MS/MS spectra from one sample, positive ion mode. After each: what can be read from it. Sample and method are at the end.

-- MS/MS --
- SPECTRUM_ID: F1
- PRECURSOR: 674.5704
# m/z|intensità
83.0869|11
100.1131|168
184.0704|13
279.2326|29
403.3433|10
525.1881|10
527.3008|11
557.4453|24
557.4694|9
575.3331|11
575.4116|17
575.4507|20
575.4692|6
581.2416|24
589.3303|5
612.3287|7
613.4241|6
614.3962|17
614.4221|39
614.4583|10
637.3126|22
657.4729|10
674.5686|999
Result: Tentative composition C42H76NO5+. A better scan would help confirm this. Retention 2.5 min.
Peaks: 100.1131 = C6H14N+; 279.2326 = C18H31O2+; 403.3433 = C23H47O5+; 557.4453 = C35H59NO4+•; 557.4694 = C40H61O+; 674.5686 = C42H76NO5+ (precursor)

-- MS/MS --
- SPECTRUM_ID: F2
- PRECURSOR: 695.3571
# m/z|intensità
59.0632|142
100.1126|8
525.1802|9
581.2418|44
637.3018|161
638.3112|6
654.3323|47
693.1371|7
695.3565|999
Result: Tentative composition C35H57N2O8P2+. This ion alone may not settle the call. Retention 2.5 min.

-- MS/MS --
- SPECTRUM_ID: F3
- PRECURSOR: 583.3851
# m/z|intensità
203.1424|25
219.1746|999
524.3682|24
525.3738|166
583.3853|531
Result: Tentative composition C33H51N4O5+. Retention 2.4 min.
Structure candidates for C33H47N3O5 [M+NH4]+, most likely first: CC(C)(C)c1cc(Cn2c(=O)[nH]c(=O)n(Cc3cc(C(C)(C)C)c(O)c(C(C)(C)C)c3)c2=O)cc(C(C)(C)C)c1O, p=46%; something else, p=54%
Peaks: 219.1746 = C15H23O+; 583.3853 = C33H51N4O5+ (precursor)

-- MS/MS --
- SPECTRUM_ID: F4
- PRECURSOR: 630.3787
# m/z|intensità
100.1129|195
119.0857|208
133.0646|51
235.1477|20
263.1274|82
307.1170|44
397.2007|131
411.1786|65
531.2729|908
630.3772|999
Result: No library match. Ranked ion formulas (unconfirmed): C39H52NO6+, score 0.22; C32H57NO9P+, score 0.13. Small ions: 119.0857 C9H11+, 100.1129 C6H14N+. Retention 2.6 min.

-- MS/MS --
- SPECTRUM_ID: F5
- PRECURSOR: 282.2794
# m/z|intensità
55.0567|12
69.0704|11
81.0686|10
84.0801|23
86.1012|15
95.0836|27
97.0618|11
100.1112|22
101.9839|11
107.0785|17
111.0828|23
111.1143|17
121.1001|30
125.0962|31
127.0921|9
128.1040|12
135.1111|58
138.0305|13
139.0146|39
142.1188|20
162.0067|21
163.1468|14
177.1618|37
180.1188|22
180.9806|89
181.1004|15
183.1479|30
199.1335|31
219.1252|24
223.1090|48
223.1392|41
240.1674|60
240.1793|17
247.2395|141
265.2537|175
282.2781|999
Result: The ion is C18H36NO+. Retention 2.6 min.

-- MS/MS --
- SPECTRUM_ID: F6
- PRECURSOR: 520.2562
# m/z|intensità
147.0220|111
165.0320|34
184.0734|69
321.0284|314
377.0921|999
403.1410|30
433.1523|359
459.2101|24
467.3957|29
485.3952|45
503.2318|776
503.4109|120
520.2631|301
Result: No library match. No formula scored well. Neutral losses: NH3 to 503.2318. Retention 2.5 min.

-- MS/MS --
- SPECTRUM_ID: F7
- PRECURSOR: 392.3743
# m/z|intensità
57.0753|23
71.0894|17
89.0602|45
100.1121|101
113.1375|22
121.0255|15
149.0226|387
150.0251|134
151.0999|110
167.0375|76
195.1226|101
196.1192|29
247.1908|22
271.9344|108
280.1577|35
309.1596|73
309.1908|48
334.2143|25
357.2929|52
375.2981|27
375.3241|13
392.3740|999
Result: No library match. No formula scored well. Small ions: 100.1121 C6H14N+, 89.0602 C4H9O2+. Retention 2.6 min.

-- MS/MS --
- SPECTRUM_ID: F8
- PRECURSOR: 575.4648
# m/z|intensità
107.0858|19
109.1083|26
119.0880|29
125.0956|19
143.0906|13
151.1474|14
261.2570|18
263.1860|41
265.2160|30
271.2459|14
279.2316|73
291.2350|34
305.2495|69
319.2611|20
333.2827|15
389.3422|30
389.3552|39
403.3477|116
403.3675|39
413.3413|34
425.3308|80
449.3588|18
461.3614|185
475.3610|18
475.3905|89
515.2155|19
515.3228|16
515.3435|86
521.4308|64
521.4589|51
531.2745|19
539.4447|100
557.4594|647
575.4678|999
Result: Tentative composition C36H63O5+. A better scan would help confirm this. Retention 2.6 min.
Peaks: 263.1860 = C13H27O5+; 265.2160 = C17H29O2+; 279.2316 = C18H31O2+; 305.2495 = C20H33O2+; 389.3422 = C26H45O2+; 413.3413 = C28H45O2+; 461.3614 = C29H49O4+; 521.4589 = C33H61O4+; 539.4447 = C36H59O3+; 557.4594 = C36H61O4+; 575.4678 = C36H63O5+ (precursor)

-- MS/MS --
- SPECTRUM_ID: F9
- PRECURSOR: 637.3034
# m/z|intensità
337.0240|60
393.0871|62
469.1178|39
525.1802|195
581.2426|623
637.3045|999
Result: Tentative composition C33H51O8P2+. This ion alone may not settle the call. Retention 2.5 min.
Peaks: 337.0240 = C11H15O8P2+; 393.0871 = C15H23O8P2+; 469.1178 = C21H27O8P2+; 525.1802 = C25H35O8P2+; 581.2426 = C29H43O8P2+; 637.3045 = C33H51O8P2+ (precursor)

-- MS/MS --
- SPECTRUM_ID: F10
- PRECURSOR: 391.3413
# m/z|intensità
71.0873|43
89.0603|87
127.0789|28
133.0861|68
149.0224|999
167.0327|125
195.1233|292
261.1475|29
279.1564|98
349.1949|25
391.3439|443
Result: The ion is C22H47O5+. A better scan would help confirm this. Retention 2.6 min.

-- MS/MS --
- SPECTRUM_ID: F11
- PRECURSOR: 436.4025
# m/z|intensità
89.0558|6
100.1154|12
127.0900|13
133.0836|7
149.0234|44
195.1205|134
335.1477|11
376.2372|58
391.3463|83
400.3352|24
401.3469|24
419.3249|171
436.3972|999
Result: Tentative composition C24H54NO5+. A better scan would help confirm this. Retention 2.6 min.

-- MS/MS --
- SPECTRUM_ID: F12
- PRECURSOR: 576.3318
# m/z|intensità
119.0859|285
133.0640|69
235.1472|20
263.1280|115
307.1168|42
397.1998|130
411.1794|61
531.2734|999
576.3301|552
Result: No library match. Ranked ion formulas (unconfirmed): C35H46NO6+, score 0.28; C28H51NO9P+, score 0.18. Neutral losses: C2H7N to 531.2734. Small ions: 119.0859 C9H11+. Retention 2.6 min.

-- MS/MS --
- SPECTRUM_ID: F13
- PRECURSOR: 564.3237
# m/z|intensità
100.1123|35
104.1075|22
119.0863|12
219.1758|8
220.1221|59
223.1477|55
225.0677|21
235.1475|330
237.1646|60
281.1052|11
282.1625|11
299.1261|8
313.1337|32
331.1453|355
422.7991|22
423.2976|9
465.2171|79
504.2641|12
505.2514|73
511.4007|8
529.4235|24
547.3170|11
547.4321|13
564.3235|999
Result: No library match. No formula scored well. Neutral losses: C3H9N to 505.2514. Small ions: 104.1075 C5H14NO+, 100.1123 C6H14N+. Retention 2.4 min.

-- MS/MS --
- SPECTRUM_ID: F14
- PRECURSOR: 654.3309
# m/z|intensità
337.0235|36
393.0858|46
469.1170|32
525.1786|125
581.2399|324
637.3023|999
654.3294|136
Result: Tentatively CC(C)(C)c1ccc(OP2(=O)OCC3(CO2)COP(=O)(Oc2ccc(C(C)(C)C)cc2C(C)(C)C)OC3)c(C(C)(C)C)c1 (C33H50O8P2, [M+NH4]+). Retention 2.5 min.
Structure candidates for C33H50O8P2 [M+NH4]+, most likely first: CC(C)(C)c1ccc(OP2(=O)OCC3(CO2)COP(=O)(Oc2ccc(C(C)(C)C)cc2C(C)(C)C)OC3)c(C(C)(C)C)c1, p=63%; something else, p=37%
Peaks: 393.0858 = C15H23O8P2+; 525.1786 = C25H35O8P2+; 581.2399 = C29H43O8P2+; 637.3023 = C33H51O8P2+; 654.3294 = C33H54NO8P2+ (precursor)

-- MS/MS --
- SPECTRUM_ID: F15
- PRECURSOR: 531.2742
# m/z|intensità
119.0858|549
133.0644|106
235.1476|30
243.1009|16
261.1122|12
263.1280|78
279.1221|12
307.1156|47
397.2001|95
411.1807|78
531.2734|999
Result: Tentative composition C33H39O6+. This ion alone may not settle the call. Retention 2.6 min.
Peaks: 119.0858 = C9H11+; 133.0644 = C9H9O+; 235.1476 = C18H19+; 263.1280 = C15H19O4+; 397.2001 = C24H29O5+; 411.1807 = C24H27O6+; 531.2734 = C33H39O6+ (precursor)

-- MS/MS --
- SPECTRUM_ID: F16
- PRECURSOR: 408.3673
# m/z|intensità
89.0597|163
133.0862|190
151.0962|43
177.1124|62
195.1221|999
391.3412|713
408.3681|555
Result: Tentatively 2-[2-[2-(2-tetradecoxyethoxy)ethoxy]ethoxy]ethanol, CCCCCCCCCCCCCCOCCOCCOCCOCCO or a related isomer (C22H46O5, [M+NH4]+). Class: Organooxygen compounds. Retention 2.6 min.
Structure candidates for C22H46O5 [M+NH4]+, most likely first: 2-[2-[2-(2-tetradecoxyethoxy)ethoxy]ethoxy]ethanol, CCCCCCCCCCCCCCOCCOCCOCCOCCO, p=51%; something else, p=49%
Peaks: 151.0962 = C6H15O4+; 195.1221 = C8H19O5+; 391.3412 = C22H47O5+; 408.3681 = C22H50NO5+ (precursor)

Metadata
Organism or sample type: Homo sapiens
Study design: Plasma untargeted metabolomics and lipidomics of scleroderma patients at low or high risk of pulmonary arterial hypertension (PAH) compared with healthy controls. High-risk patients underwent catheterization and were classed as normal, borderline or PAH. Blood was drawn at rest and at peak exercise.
Run details: treatment: peak exercise; clinical group: healthy control; material: plasma; method: reversed-phase LC-MS, positive mode, QTOF
Data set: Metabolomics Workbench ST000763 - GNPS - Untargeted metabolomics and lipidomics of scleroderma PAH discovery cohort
